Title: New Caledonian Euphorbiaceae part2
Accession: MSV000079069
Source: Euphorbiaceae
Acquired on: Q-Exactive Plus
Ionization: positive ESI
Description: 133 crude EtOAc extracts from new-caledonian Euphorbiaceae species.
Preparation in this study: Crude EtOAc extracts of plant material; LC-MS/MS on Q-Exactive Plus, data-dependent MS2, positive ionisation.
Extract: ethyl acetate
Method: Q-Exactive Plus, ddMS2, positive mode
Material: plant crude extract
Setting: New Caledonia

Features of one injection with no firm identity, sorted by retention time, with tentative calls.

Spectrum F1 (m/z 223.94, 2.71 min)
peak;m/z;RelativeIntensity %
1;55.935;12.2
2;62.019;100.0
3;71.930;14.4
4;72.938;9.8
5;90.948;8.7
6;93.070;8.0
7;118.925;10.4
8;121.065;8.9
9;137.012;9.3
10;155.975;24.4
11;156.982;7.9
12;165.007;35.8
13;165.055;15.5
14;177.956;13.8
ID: No formula scored well. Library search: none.

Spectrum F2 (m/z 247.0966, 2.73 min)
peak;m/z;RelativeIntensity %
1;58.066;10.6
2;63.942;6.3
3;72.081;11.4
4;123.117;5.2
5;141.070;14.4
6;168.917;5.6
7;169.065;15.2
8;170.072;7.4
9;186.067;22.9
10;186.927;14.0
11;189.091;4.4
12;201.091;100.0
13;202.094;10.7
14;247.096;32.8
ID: By mass alone: 170.072 C10H8N3+, 141.070 C11H9+, 72.081 C4H10N+. No formula scored well. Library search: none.

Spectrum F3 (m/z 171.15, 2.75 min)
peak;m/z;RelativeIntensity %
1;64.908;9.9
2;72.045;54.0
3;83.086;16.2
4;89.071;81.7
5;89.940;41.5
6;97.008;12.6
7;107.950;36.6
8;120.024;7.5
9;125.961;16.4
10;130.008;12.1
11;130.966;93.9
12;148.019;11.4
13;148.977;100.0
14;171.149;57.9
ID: By mass alone: 89.071 C3H9N2O+, 83.086 C6H11+, 72.045 C3H6NO+. No formula scored well. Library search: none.

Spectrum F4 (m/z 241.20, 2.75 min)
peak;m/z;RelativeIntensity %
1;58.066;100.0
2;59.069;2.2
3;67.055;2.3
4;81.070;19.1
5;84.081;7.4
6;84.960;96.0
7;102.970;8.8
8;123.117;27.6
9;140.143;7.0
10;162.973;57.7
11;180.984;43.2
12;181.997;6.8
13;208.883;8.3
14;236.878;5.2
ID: By mass alone: 123.117 C9H15+, 81.070 C6H9+. No formula scored well. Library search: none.

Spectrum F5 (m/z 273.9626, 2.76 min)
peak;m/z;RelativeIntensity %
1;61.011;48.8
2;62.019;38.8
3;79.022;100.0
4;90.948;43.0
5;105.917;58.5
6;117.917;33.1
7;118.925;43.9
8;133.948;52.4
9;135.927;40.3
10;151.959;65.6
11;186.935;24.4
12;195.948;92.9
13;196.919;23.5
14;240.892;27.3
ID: Likely inorganic or metal-containing ion.

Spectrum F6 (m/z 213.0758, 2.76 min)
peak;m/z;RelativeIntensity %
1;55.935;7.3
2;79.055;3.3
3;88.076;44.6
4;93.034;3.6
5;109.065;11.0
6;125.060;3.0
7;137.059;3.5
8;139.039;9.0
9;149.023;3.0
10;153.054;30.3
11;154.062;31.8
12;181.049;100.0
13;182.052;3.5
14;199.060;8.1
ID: By mass alone: 139.039 C7H7O3+, 109.065 C7H9O+. No formula scored well. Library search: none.

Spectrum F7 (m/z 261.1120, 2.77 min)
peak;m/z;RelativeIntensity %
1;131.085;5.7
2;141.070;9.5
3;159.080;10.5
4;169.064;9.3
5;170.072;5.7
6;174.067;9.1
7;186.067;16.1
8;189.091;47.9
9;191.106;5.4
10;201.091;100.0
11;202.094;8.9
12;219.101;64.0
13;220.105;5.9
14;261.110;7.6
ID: By mass alone: 170.072 C10H8N3+, 131.085 C10H11+. No formula scored well. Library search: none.

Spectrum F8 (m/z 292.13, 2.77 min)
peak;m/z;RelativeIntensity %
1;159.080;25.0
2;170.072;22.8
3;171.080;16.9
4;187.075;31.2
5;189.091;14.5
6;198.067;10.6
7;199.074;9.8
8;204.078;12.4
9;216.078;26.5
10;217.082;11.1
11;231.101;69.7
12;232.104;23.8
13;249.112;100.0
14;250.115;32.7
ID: Likely calcium adduct ion: CaC10H24N2O5+.

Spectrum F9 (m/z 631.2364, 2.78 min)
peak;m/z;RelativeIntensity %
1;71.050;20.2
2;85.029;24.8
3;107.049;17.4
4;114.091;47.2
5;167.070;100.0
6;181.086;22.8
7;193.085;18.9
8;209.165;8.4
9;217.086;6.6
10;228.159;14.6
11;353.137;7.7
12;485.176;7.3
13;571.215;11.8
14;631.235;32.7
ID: By mass alone: 114.091 C6H12NO+, 107.049 C7H7O+, 85.029 C4H5O2+, 71.050 C4H7O+. No formula scored well. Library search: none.

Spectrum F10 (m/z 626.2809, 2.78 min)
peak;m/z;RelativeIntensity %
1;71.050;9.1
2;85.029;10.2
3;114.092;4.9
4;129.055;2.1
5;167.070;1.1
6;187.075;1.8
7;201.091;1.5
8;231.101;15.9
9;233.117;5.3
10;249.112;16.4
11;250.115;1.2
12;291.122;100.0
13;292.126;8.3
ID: By mass alone: 85.029 C4H5O2+, 71.050 C4H7O+. No formula scored well. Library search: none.

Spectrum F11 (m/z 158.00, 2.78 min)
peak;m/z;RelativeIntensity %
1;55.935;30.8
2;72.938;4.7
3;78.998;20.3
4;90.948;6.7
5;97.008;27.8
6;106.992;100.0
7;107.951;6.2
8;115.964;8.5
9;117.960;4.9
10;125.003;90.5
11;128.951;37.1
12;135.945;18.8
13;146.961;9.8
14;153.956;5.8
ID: Likely inorganic or metal-containing ion.

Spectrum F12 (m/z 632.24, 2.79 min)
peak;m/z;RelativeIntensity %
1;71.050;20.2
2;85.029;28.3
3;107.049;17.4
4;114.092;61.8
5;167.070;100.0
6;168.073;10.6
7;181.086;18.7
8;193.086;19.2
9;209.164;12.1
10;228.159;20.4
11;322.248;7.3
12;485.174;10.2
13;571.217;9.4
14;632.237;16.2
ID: Ion C30H40NaO13+, likely [M+Na]+ of C30H40O13; structure open. The selected precursor is its M+1 isotope peak.

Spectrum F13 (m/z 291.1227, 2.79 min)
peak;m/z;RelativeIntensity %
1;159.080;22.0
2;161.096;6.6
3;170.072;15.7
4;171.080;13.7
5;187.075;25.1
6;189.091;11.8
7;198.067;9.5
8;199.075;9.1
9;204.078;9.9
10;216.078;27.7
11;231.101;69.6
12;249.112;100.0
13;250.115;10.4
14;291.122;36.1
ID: By mass alone: 171.080 C12H11O+, 159.080 C11H11O+. No formula scored well. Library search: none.

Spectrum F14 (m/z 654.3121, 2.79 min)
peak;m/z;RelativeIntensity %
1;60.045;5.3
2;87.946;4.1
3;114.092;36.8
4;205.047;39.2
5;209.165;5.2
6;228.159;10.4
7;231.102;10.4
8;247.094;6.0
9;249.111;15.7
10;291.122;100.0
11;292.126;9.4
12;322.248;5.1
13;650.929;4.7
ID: By mass alone: 114.092 C6H12NO+, 60.045 C2H6NO+. No formula scored well. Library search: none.

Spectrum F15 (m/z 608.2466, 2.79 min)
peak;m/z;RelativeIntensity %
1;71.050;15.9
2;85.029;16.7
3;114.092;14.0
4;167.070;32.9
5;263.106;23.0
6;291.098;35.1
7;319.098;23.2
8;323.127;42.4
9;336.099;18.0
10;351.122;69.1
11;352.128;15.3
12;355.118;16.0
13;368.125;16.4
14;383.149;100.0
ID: By mass alone: 167.070 C9H11O3+, 114.092 C6H12NO+, 85.029 C4H5O2+. No formula scored well. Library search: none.

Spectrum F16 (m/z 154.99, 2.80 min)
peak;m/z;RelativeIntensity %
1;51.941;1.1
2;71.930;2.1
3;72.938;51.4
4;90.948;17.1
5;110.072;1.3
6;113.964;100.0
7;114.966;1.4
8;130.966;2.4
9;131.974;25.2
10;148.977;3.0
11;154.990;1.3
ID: Likely inorganic or metal-containing ion.

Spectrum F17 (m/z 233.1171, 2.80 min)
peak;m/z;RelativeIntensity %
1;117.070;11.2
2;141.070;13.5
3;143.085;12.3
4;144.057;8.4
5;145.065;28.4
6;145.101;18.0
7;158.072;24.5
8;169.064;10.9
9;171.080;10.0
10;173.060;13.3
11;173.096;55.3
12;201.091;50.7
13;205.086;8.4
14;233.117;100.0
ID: By mass alone: 145.065 C10H9O+, 143.085 C11H11+, 141.070 C11H9+, 117.070 C9H9+. No formula scored well. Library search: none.

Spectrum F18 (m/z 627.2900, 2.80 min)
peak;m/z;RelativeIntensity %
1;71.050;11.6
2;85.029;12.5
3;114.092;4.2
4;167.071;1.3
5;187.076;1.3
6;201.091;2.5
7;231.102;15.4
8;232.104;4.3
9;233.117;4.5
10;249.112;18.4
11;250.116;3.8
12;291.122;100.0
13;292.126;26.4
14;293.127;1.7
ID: By mass alone: 85.029 C4H5O2+, 71.050 C4H7O+. No formula scored well. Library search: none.

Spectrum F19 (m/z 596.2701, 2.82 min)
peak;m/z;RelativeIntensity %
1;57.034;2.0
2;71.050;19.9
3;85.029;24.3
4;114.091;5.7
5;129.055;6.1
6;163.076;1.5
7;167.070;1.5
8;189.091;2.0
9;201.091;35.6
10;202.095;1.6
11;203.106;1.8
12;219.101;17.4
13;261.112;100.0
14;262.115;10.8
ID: By mass alone: 129.055 C6H9O3+, 114.091 C6H12NO+, 85.029 C4H5O2+, 71.050 C4H7O+. No formula scored well. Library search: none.

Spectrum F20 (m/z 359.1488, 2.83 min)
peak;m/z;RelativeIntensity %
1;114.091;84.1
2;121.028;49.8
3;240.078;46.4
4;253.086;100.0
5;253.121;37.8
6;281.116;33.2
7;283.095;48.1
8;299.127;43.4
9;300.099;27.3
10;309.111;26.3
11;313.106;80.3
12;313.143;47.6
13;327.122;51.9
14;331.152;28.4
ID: By mass alone: 114.091 C6H12NO+. No formula scored well. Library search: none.

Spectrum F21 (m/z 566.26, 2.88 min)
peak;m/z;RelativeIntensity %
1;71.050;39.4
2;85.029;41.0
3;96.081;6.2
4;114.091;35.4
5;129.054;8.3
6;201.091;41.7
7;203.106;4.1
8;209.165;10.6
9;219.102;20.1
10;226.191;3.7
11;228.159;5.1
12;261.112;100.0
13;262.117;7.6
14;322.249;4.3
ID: By mass alone: 129.054 C6H9O3+, 114.091 C6H12NO+, 96.081 C6H10N+, 85.029 C4H5O2+, 71.050 C4H7O+. No formula scored well. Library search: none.

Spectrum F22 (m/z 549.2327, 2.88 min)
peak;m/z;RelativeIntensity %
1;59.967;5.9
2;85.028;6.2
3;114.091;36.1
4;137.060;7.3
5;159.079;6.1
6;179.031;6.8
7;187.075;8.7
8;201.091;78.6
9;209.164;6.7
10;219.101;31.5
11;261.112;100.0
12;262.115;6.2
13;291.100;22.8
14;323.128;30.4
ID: By mass alone: 137.060 C8H9O2+, 114.091 C6H12NO+, 85.028 C4H5O2+. No formula scored well. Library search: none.

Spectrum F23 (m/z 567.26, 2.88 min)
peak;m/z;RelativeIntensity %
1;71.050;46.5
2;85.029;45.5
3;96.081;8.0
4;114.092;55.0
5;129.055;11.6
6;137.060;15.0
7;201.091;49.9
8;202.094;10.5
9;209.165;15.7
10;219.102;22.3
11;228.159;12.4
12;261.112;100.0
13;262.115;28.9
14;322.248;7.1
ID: By mass alone: 129.055 C6H9O3+, 114.092 C6H12NO+, 96.081 C6H10N+, 85.029 C4H5O2+, 71.050 C4H7O+. No formula scored well. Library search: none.

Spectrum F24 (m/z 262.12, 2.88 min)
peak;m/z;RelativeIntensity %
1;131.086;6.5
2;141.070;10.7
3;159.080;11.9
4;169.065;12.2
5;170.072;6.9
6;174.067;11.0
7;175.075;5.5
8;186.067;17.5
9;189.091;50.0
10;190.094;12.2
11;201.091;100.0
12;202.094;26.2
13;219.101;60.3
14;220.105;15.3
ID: Likely calcium adduct ion: CaC9H22N2O4+.

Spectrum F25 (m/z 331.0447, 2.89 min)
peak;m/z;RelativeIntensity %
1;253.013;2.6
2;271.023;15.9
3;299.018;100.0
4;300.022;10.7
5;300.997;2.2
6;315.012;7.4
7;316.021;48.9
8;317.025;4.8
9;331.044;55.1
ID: No formula scored well. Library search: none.

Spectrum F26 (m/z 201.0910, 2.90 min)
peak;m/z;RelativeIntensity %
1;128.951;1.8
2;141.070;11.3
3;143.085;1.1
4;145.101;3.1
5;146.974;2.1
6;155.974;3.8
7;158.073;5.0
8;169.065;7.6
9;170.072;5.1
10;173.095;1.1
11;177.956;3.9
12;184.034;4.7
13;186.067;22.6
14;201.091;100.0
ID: By mass alone: 145.101 C11H13+, 141.070 C11H9+. No formula scored well. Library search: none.

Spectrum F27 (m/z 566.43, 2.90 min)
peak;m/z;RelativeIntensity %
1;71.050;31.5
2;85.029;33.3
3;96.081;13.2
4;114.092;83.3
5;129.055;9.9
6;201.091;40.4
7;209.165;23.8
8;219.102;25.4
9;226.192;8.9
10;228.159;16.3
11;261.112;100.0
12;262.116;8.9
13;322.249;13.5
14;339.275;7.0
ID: By mass alone: 129.055 C6H9O3+, 114.092 C6H12NO+, 96.081 C6H10N+, 85.029 C4H5O2+, 71.050 C4H7O+. No formula scored well. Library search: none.

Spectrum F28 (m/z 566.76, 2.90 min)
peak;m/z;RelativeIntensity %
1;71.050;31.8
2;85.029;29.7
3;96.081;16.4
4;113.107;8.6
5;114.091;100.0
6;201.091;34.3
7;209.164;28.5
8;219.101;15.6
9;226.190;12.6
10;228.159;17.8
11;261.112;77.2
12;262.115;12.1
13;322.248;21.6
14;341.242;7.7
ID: By mass alone: 114.091 C6H12NO+, 113.107 C6H13N2+, 96.081 C6H10N+, 85.029 C4H5O2+, 71.050 C4H7O+. No formula scored well. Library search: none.

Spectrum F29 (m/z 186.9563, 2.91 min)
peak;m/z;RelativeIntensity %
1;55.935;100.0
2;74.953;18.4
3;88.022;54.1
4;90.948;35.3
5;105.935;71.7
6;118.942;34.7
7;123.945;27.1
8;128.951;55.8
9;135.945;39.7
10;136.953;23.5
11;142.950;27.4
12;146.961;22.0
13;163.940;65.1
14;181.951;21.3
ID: Likely inorganic or metal-containing ion.
